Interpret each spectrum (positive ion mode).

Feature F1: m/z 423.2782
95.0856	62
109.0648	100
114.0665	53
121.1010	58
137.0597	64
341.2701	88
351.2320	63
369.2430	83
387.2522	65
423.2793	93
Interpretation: Small ions: 95.0856 C7H11+. Observed at 3.4 min.

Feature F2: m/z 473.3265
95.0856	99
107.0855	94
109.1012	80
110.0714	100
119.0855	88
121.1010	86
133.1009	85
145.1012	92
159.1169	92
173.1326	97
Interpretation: Composition C29H45O5+; not identified further. Observed at 3.4 min.
Fragment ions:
  95.0856 C7H11+
  107.0855 C8H11+
  109.1012 C8H13+
  119.0855 C9H11+
  145.1012 C11H13+
  159.1169 C12H15+
  173.1326 C13H17+

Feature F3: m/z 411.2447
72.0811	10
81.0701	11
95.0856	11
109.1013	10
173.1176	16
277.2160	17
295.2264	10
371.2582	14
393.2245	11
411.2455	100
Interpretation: Small ions: 109.1013 C8H13+, 95.0856 C7H11+, 81.0701 C6H9+, 72.0811 C4H10N+. Observed at 3.5 min.

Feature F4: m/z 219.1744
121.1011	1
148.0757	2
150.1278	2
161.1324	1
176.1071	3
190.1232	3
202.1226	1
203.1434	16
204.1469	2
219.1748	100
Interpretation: Likely formula C15H22O ([M+H]+, ion C15H23O+). Observed at 3.5 min.
Fragment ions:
  161.1324 C12H17+ (C3H6O lost)
  203.1434 C14H19O+ (CH4 lost)
  219.1748 C15H23O+ precursor
Structure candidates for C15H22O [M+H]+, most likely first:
  3,5-Di-tert-butylbenzaldehyde, CC(C)(C)c1cc(C=O)cc(C(C)(C)C)c1 (0.25)
  none of these (0.75)

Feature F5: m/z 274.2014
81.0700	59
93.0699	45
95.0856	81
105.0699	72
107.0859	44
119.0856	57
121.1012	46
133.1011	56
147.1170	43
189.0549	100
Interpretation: Best ion formula, uncertain: C14H28NO4+. Observed at 3.5 min.
Fragment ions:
  81.0700 C6H9+
  93.0699 C7H9+
  95.0856 C7H11+
  105.0699 C8H9+
  107.0859 C8H11+
  119.0856 C9H11+
  147.1170 C11H15+

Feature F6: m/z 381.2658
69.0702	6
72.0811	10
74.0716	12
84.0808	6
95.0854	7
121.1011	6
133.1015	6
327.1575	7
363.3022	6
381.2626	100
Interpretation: Small ions: 95.0854 C7H11+, 84.0808 C5H10N+, 74.0716 C2H8N3+, 72.0811 C4H10N+, 69.0702 C5H9+. Often a marker: 84.0808 (lysine or pipecolate immonium); isomers are possible. Observed at 3.4 min.

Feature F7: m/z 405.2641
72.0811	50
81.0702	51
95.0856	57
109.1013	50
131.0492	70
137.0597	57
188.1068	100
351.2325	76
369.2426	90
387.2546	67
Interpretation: Precursor loses H2O to 387.2546, 2 H2O to 369.2426, 3 H2O to 351.2325. Small ions: 109.1013 C8H13+, 95.0856 C7H11+, 81.0702 C6H9+, 72.0811 C4H10N+. Observed at 3.4 min.

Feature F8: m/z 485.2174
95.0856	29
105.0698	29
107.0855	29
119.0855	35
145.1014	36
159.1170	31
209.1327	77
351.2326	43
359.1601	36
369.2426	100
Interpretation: Small ions: 159.1170 C12H15+, 145.1014 C11H13+, 119.0855 C9H11+, 107.0855 C8H11+, 105.0698 C8H9+, 95.0856 C7H11+. Observed at 3.4 min.

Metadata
Source: Mus musculus
Instrument: Q Exactive
Study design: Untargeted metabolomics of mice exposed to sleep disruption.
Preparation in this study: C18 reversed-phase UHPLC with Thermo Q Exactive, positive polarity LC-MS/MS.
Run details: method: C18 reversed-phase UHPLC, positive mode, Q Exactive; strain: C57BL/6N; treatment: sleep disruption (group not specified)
Title: ONR MouseStudy
Accession: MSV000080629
